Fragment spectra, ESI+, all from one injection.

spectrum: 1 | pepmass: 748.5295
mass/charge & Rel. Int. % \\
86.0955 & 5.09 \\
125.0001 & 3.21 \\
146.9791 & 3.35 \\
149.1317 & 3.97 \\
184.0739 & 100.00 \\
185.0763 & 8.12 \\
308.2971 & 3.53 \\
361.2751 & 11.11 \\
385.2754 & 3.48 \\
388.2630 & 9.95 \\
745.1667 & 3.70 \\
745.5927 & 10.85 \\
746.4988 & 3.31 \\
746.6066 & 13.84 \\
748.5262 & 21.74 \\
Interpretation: Ion C43H75NO7P+, likely [M+H]+ of C43H74NO7P; structure open. Likely class: Glycerophospholipids. Confidence 0.81. tR 13.1 min.
Annotated peaks: m/z 748.5262 precursor; m/z 361.2751 C23H37O3+; m/z 184.0739 C5H15NO4P+; m/z 86.0955 C5H12N+

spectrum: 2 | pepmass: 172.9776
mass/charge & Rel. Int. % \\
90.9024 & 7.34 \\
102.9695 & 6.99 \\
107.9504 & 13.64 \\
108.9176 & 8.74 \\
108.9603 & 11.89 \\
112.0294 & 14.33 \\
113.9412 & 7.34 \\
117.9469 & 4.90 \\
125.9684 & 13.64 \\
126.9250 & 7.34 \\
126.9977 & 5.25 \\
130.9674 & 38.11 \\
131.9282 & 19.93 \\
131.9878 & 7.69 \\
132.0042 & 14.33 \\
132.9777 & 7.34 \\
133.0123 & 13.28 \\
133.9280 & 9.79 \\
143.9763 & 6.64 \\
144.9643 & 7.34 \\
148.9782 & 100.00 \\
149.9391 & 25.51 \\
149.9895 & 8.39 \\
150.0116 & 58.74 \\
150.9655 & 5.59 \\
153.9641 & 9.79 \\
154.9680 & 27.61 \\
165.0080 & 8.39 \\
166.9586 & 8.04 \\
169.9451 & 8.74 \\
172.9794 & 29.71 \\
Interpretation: Neutral losses: H2O to 154.9680, C2H2O to 130.9674. tR 13.9 min.

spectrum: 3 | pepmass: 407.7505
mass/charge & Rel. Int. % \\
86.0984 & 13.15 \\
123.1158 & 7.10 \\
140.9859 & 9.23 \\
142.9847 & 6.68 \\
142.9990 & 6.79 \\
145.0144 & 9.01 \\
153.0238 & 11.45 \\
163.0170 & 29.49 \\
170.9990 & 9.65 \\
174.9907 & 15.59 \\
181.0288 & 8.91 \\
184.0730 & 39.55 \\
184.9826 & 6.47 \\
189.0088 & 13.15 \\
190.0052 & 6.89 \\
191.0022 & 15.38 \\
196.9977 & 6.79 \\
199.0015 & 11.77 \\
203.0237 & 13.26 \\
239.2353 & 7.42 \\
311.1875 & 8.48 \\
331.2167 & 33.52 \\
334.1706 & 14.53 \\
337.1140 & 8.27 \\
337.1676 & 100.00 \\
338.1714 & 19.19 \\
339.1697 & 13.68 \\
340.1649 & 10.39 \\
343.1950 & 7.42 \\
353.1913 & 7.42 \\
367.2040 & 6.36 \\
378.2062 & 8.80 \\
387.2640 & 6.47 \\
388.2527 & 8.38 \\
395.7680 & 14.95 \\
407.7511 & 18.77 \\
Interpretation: Low-mass fragments fit 142.9990 C5H3O5+. tR 13.3 min.

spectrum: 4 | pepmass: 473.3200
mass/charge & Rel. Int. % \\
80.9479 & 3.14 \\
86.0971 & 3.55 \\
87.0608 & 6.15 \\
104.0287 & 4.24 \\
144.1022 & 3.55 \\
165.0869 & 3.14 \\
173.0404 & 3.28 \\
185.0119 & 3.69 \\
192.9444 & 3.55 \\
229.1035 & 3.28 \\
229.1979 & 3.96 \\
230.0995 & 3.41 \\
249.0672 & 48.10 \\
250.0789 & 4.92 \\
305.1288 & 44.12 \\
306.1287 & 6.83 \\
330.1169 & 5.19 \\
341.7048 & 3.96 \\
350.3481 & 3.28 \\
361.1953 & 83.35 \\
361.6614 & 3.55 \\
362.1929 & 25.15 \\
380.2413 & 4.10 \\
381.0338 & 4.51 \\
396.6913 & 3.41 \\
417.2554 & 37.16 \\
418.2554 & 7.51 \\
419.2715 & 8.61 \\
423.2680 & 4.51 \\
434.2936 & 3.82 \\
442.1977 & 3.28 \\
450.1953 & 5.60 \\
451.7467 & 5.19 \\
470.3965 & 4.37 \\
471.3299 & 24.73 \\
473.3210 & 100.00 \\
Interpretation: Ion C29H46O3P+, likely [M+H]+ of C29H45O3P; structure open. Likely class: Benzene and substituted derivatives. Confidence 0.89. tR 11.8 min.
Ranked candidates for C29H45O3P [M+H]+: CC(C)(C)c1ccc(OP(C)(=O)Oc2ccc(C(C)(C)C)cc2C(C)(C)C)c(C(C)(C)C)c1: 0.25; bis(2,4-ditert-butylphenyl) methyl phosphite, COP(Oc1ccc(C(C)(C)C)cc1C(C)(C)C)Oc1ccc(C(C)(C)C)cc1C(C)(C)C: 0.14; Cc1cc(C(C)(C)C)c(OP(O)Oc2ccc(C(C)(C)C)cc2C(C)(C)C)c(C(C)(C)C)c1: 0.11; not listed: 0.50
Annotated peaks: m/z 473.3210 precursor; m/z 419.2715 C25H40O3P+ loss of C4H6; m/z 417.2554 C25H38O3P+ loss of C4H8; m/z 361.1953 C21H30O3P+ loss of C8H16; m/z 305.1288 C17H22O3P+ loss of C12H24; m/z 249.0672 C13H14O3P+; m/z 229.1979 C17H25+

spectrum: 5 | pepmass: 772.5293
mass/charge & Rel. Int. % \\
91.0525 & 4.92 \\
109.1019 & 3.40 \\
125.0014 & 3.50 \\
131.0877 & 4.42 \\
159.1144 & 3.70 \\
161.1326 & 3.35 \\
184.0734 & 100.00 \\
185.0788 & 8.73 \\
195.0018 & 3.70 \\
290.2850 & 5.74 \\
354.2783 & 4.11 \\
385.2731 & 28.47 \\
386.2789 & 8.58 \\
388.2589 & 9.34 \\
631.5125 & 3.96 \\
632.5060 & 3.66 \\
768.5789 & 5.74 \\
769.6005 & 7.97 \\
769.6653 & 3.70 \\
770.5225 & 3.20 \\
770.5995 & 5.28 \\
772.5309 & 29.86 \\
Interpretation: Ion C45H75NO7P+, likely [M+H]+ of C45H74NO7P; structure open. Likely class: Glycerophospholipids. Confidence 0.79. tR 12.8 min.
Annotated peaks: m/z 772.5309 precursor; m/z 290.2850 C20H36N+; m/z 184.0734 C5H15NO4P+

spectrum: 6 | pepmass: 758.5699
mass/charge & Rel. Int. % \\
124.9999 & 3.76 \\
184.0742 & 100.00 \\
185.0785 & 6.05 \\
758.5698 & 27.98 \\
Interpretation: Tentatively the lipid PC 34:2 (C42H80NO8P, [M+H]+). Confidence 0.54. tR 10.1 min.
Annotated peaks: m/z 758.5698 precursor; m/z 184.0742 C5H15NO4P+

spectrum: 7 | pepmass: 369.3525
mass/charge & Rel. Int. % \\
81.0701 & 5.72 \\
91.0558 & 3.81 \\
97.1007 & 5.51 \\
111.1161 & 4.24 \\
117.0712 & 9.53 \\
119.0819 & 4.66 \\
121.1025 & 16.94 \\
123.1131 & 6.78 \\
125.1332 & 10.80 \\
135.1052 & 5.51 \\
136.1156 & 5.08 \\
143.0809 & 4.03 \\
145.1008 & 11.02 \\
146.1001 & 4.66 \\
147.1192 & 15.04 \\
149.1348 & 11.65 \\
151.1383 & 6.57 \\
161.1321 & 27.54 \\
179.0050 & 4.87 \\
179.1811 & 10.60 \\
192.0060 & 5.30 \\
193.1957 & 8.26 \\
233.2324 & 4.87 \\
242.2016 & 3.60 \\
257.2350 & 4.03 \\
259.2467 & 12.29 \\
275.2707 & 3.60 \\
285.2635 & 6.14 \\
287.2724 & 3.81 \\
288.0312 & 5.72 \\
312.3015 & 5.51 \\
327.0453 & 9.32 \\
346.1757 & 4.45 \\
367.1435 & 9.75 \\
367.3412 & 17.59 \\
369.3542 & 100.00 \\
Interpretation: Ion formula C27H45+; adduct and structure open. A better scan would help confirm this. tR 11.1 min.

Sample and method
Organism: Mus musculus
Mass spectrometer: maXis
Preparation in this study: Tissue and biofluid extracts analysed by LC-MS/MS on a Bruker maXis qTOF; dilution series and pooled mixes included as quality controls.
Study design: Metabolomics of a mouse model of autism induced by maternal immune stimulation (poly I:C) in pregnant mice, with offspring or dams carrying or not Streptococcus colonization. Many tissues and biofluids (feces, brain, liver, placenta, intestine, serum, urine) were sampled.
Run details: material: placenta; treatment: poly I:C, Streptococcus
Title: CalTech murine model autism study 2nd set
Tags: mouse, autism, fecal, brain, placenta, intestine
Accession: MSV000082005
